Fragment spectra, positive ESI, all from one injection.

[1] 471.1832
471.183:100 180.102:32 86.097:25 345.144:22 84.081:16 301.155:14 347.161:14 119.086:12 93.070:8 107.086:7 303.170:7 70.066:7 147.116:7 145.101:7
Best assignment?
Fragments with one fitting formula: 145.101 C11H13+, 119.086 C9H11+, 107.086 C8H11+, 93.070 C7H9+, 86.097 C5H12N+, 84.081 C5H10N+, 70.066 C4H8N+. No formula scored well. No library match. RT = 3.9 min

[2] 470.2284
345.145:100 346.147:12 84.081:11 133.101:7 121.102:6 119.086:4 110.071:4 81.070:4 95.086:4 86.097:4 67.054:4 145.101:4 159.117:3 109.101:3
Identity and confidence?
Fragments with one fitting formula: 133.101 C10H13+, 121.102 C9H13+, 84.081 C5H10N+. Ranked ion formulas (unconfirmed): C25H32N3O6+ 0.43. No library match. RT = 4.0 min

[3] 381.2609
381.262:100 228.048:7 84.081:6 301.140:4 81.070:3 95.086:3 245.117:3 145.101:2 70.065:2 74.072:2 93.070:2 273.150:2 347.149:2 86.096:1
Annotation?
Fragments with one fitting formula: 145.101 C11H13+, 95.086 C7H11+, 93.070 C7H9+, 86.096 C5H12N+, 84.081 C5H10N+, 81.070 C6H9+, 74.072 C2H8N3+, 70.065 C4H8N+. No formula scored well. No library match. RT = 3.8 min

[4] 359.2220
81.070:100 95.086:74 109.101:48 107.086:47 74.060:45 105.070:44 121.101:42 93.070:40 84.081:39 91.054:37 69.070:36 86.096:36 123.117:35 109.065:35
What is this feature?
Fragments with one fitting formula: 123.117 C9H15+, 121.101 C9H13+, 109.101 C8H13+, 109.065 C7H9O+, 107.086 C8H11+, 105.070 C8H9+, 95.086 C7H11+, 93.070 C7H9+, 91.054 C7H7+, 86.096 C5H12N+, 84.081 C5H10N+, 81.070 C6H9+, 74.060 C3H8NO+, 69.070 C5H9+. No formula scored well. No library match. RT = 3.9 min

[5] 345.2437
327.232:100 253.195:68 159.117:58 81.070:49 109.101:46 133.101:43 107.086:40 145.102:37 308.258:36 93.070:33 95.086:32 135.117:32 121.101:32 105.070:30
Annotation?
Fragments with one fitting formula: 159.117 C12H15+, 145.102 C11H13+, 135.117 C10H15+, 133.101 C10H13+, 121.101 C9H13+, 109.101 C8H13+, 107.086 C8H11+, 105.070 C8H9+, 95.086 C7H11+, 93.070 C7H9+, 81.070 C6H9+. No formula scored well. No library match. RT = 4.0 min

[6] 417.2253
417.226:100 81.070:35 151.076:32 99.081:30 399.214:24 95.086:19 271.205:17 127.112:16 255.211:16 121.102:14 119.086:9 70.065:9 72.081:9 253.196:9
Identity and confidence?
Losses from the precursor: H2O to 399.214. Fragments with one fitting formula: 127.112 C8H15O+, 121.102 C9H13+, 119.086 C9H11+, 99.081 C6H11O+, 95.086 C7H11+, 81.070 C6H9+, 72.081 C4H10N+, 70.065 C4H8N+. No formula scored well. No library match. RT = 3.9 min

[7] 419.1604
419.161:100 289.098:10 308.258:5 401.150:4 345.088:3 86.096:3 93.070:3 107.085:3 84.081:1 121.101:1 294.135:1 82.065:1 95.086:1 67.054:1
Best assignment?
Likely formula C19H28N2O5S ([M+Na]+, ion C19H28N2NaO5S+). A better scan would help confirm this. RT = 3.9 min.
Candidates for C19H28N2O5S [M+Na]+, with the chance of each: 0.17 CC(C)(CO)C(O)C(=O)NCCC(=O)NCCSC(=O)Cc1ccccc1 (in silico) | 0.83 something else
Peak formulas, by exact mass: 419.161 precursor | 401.150 C19H26N2NaO4S+ loss of H2O | 345.088 C15H18N2NaO4S+ loss of C4H10O | 294.135 C15H20NO5+ loss of C4H8NNaS | 289.098 C13H18N2NaO2S+ loss of C6H10O3 | 121.101 C9H13+ | 107.085 C8H11+ | 95.086 C7H11+ | 93.070 C7H9+ | 86.096 C5H12N+ | 84.081 C5H10N+ | 82.065 C5H8N+ | 67.054 C5H7+

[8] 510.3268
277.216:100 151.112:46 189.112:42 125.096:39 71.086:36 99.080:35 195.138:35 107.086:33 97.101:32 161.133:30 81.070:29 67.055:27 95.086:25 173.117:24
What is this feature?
Likely formula C24H44O10 ([M+NH4]+, ion C24H48NO10+). RT = 4.0 min.
Peak formulas, by exact mass: 277.216 C18H29O2+ | 195.138 C12H19O2+ | 189.112 C9H17O4+ | 173.117 C9H17O3+ | 161.133 C12H17+ | 151.112 C10H15O+ | 125.096 C8H13O+ | 107.086 C8H11+ | 99.080 C6H11O+ | 97.101 C7H13+ | 95.086 C7H11+ | 81.070 C6H9+ | 71.086 C5H11+ | 67.055 C5H7+

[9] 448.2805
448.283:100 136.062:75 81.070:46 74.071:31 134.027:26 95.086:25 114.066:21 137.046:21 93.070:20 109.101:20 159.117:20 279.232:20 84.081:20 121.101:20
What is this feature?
Fragments with one fitting formula: 159.117 C12H15+, 137.046 C5H5N4O+, 136.062 C5H6N5+, 121.101 C9H13+, 114.066 C4H8N3O+, 109.101 C8H13+, 95.086 C7H11+, 93.070 C7H9+, 84.081 C5H10N+, 81.070 C6H9+, 74.071 C2H8N3+. No formula scored well. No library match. RT = 4.0 min

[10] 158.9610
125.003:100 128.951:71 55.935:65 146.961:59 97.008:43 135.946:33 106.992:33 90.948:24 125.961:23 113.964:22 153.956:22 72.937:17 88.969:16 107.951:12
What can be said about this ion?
Likely inorganic or metal-containing ion. RT = 3.9 min

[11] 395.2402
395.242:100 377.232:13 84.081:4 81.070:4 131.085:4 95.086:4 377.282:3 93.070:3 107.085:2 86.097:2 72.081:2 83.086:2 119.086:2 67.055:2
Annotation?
Fragments with one fitting formula: 131.085 C10H11+, 119.086 C9H11+, 107.085 C8H11+, 95.086 C7H11+, 93.070 C7H9+, 86.097 C5H12N+, 84.081 C5H10N+, 83.086 C6H11+, 81.070 C6H9+, 72.081 C4H10N+, 67.055 C5H7+. No formula scored well. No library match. RT = 3.9 min

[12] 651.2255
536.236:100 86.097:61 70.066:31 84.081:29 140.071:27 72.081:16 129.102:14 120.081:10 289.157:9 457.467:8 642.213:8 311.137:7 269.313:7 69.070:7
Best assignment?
Fragments with one fitting formula: 140.071 C7H10NO2+, 120.081 C8H10N+, 86.097 C5H12N+, 84.081 C5H10N+, 72.081 C4H10N+, 70.066 C4H8N+, 69.070 C5H9+. No formula scored well. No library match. RT = 3.8 min

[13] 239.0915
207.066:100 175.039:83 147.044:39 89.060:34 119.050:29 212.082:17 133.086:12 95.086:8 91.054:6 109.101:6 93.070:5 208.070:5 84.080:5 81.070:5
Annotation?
[M+H]+ of C12H14O5, probably Methyl sinapate, COC(=O)C=Cc1cc(OC)c(O)c(OC)c1. RT = 3.9 min.
Candidates for C12H14O5 [M+H]+, with the chance of each: 0.73 Methyl sinapate, COC(=O)C=Cc1cc(OC)c(O)c(OC)c1 | 0.07 methyl 5-hydroxy-4-methoxy-2-(1-methoxyethenyl)benzoate, C=C(OC)c1cc(OC)c(O)cc1C(=O)OC | 0.20 something else
Peak formulas, by exact mass: 207.066 C11H11O4+ loss of CH4O | 175.039 C10H7O3+ loss of C2H8O2 | 147.044 C9H7O2+ coumaroyl acylium | 119.050 C8H7O+ loss of C4H8O4 | 109.101 C8H13+ loss of C4H2O5 | 95.086 C7H11+ loss of C5H4O5 | 93.070 C7H9+ loss of C5H6O5 | 91.054 C7H7+ benzyl/tropylium | 89.060 C4H9O2+ loss of C8H6O3 | 81.070 C6H9+ loss of C6H6O5

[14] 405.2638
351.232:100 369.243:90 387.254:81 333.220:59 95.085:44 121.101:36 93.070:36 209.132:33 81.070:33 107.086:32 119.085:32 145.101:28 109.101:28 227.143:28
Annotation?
Losses from the precursor: H2O to 387.254, 2 H2O to 369.243, 3 H2O to 351.232. Fragments with one fitting formula: 145.101 C11H13+, 121.101 C9H13+, 119.085 C9H11+, 109.101 C8H13+, 107.086 C8H11+, 95.085 C7H11+, 93.070 C7H9+, 81.070 C6H9+. No formula scored well. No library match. RT = 4.0 min

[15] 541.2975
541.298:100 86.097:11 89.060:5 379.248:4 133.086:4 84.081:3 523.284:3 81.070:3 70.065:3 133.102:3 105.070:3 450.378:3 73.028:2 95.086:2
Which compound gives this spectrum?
Fragments with one fitting formula: 133.102 C10H13+, 133.086 C6H13O3+, 105.070 C8H9+, 95.086 C7H11+, 89.060 C4H9O2+, 86.097 C5H12N+, 84.081 C5H10N+, 81.070 C6H9+, 73.028 C3H5O2+, 70.065 C4H8N+. Ranked ion formulas (unconfirmed): C23H45N2O12+ 0.32. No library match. RT = 4.0 min

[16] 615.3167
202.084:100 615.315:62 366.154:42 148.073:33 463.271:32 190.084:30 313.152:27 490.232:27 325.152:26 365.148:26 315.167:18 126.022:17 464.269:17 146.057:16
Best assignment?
Tentatively Urobilinogen, CCC1=C(C)C(Cc2[nH]c(Cc3[nH]c(CC4NC(=O)C(C)=C4CC)c(C)c3CCC(=O)O)c(CCC(=O)O)c2C)NC1=O (C33H44N4O6, [M+Na]+). RT = 3.8 min.
Candidates for C33H44N4O6 [M+Na]+, with the chance of each: 0.61 Urobilinogen, CCC1=C(C)C(Cc2[nH]c(Cc3[nH]c(CC4NC(=O)C(C)=C4CC)c(C)c3CCC(=O)O)c(CCC(=O)O)c2C)NC1=O | 0.04 CCC1=C(C)C(Cc2[nH]c(Cc3[nH]c(CC4NC(=O)C(CC)=C4C)c(C)c3CCC(=O)O)c(CCC(=O)O)c2C)NC1=O | 0.35 something else
Peak formulas, by exact mass: 615.315 precursor | 490.232 C26H33N3NaO5+ loss of C7H11NO | 366.154 C16H22N4O6+• | 365.148 C19H22N2NaO4+ | 202.084 C10H13NNaO2+ | 190.084 C9H13NNaO2+ | 148.073 C7H11NNaO+ | 146.057 C7H9NNaO+

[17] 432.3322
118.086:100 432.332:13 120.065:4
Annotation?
Fragments with one fitting formula: 118.086 C5H12NO2+. Ranked ion formulas (unconfirmed): C23H46NO6+ 0.84. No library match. RT = 4.0 min

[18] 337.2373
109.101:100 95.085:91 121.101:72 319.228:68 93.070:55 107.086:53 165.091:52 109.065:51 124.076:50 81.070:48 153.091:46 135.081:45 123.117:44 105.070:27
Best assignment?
Losses from the precursor: H2O to 319.228. Fragments with one fitting formula: 135.081 C9H11O+, 124.076 C7H10NO+, 123.117 C9H15+, 121.101 C9H13+, 109.101 C8H13+, 109.065 C7H9O+, 107.086 C8H11+, 105.070 C8H9+, 95.085 C7H11+, 93.070 C7H9+, 81.070 C6H9+. No formula scored well. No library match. RT = 3.9 min

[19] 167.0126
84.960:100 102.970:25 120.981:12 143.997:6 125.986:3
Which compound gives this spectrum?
Likely inorganic or metal-containing ion. RT = 3.8 min

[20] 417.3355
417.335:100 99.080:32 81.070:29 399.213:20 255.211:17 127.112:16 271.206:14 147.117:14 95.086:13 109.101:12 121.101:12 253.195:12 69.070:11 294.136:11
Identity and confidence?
Fragments with one fitting formula: 147.117 C11H15+, 127.112 C8H15O+, 121.101 C9H13+, 109.101 C8H13+, 99.080 C6H11O+, 95.086 C7H11+, 81.070 C6H9+, 69.070 C5H9+. No formula scored well. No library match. RT = 3.9 min

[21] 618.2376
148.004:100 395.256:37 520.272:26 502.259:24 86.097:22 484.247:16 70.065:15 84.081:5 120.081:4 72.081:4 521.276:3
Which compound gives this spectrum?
Tentatively 3-Sulfocholyltaurine, CC(CCC(=O)NCCS(=O)(=O)O)C1CCC2C3C(O)CC4CC(OS(=O)(=O)O)CCC4(C)C3CC(O)C12C or a related isomer (C26H45NO10S2, [M+Na]+). RT = 3.8 min.
Candidates for C26H45NO10S2 [M+Na]+, with the chance of each: 0.13 3-Sulfocholyltaurine, CC(CCC(=O)NCCS(=O)(=O)O)C1CCC2C3C(O)CC4CC(OS(=O)(=O)O)CCC4(C)C3CC(O)C12C | 0.09 CC(CCC(=O)NCCS(=O)(=O)O)C1CCC2C3C(OS(=O)(=O)O)CC4CC(O)CCC4(C)C3CC(O)C12C | 0.07 CC(CCC(=O)NCCS(=O)(=O)O)C1CCC2C3C(OS(=O)(=O)O)C(O)C4CC(O)CCC4(C)C3CCC12C | 0.71 something else
Peak formulas, by exact mass: 520.272 C26H43NNaO6S+ loss of H2O4S | 120.081 C8H10N+ | 86.097 C5H12N+ | 84.081 C5H10N+ | 70.065 C4H8N+

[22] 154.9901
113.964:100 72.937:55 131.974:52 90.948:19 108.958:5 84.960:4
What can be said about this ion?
Likely inorganic or metal-containing ion. RT = 3.9 min

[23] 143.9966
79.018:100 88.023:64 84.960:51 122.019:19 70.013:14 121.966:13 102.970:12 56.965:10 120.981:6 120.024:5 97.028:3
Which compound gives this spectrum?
Likely inorganic or metal-containing ion. A better scan would help confirm this. RT = 3.8 min

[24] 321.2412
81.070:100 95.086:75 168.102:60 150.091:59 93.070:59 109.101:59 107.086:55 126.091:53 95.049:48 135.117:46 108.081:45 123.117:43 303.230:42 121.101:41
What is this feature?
Losses from the precursor: H2O to 303.230. Fragments with one fitting formula: 135.117 C10H15+, 123.117 C9H15+, 121.101 C9H13+, 109.101 C8H13+, 108.081 C7H10N+, 107.086 C8H11+, 95.086 C7H11+, 95.049 C6H7O+, 93.070 C7H9+, 81.070 C6H9+. No formula scored well. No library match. RT = 4.0 min

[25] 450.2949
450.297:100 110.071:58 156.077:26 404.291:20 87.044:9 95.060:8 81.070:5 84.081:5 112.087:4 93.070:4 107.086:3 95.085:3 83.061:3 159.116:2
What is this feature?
Likely formula C24H39N3O5 ([M+H]+, ion C24H40N3O5+). RT = 3.9 min.
Peak formulas, by exact mass: 450.297 precursor | 404.291 C23H38N3O3+ loss of CH2O2 | 156.077 C6H10N3O2+ | 112.087 C5H10N3+ | 110.071 C5H8N3+ | 107.086 C8H11+ | 95.085 C7H11+ | 95.060 C5H7N2+ | 93.070 C7H9+ | 87.044 C4H7O2+ | 84.081 C5H10N+ | 83.061 C4H7N2+ | 81.070 C6H9+

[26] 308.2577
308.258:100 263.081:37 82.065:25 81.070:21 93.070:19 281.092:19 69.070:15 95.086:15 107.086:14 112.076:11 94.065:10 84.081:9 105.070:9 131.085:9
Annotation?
Best ion formula, uncertain: C19H34NO2+. A better scan would help confirm this. RT = 3.9 min.
Peak formulas, by exact mass: 308.258 precursor | 131.085 C10H11+ loss of C9H23NO2 | 107.086 C8H11+ | 105.070 C8H9+ | 95.086 C7H11+ | 93.070 C7H9+ | 81.070 C6H9+ | 69.070 C5H9+

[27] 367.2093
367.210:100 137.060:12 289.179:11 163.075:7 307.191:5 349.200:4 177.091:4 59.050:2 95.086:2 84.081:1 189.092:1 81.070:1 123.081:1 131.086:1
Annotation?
Losses from the precursor: H2O to 349.200. Fragments with one fitting formula: 131.086 C10H11+, 123.081 C8H11O+, 95.086 C7H11+, 84.081 C5H10N+, 81.070 C6H9+, 59.050 C3H7O+. No formula scored well. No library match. RT = 3.9 min

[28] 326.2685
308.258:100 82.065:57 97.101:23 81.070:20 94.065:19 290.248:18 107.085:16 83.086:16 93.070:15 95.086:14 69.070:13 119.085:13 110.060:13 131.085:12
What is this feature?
A weak lead: SPB 19:3;O3, C19H35NO3, [M+H]+. RT = 3.9 min.
Peak formulas, by exact mass: 308.258 C19H34NO2+ loss of H2O | 290.248 C19H32NO+ loss of 2 H2O | 131.085 C10H11+ loss of C9H25NO3 | 119.085 C9H11+ | 110.060 C6H8NO+ | 107.085 C8H11+ | 97.101 C7H13+ | 95.086 C7H11+ | 94.065 C6H8N+ | 93.070 C7H9+ | 83.086 C6H11+ | 82.065 C5H8N+ | 81.070 C6H9+ | 69.070 C5H9+

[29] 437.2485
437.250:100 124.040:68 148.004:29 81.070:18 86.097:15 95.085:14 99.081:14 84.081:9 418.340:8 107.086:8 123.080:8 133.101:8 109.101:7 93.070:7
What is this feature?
Fragments with one fitting formula: 133.101 C10H13+, 124.040 C6H6NO2+, 109.101 C8H13+, 107.086 C8H11+, 99.081 C6H11O+, 95.085 C7H11+, 93.070 C7H9+, 86.097 C5H12N+, 84.081 C5H10N+, 81.070 C6H9+. No formula scored well. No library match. RT = 3.9 min
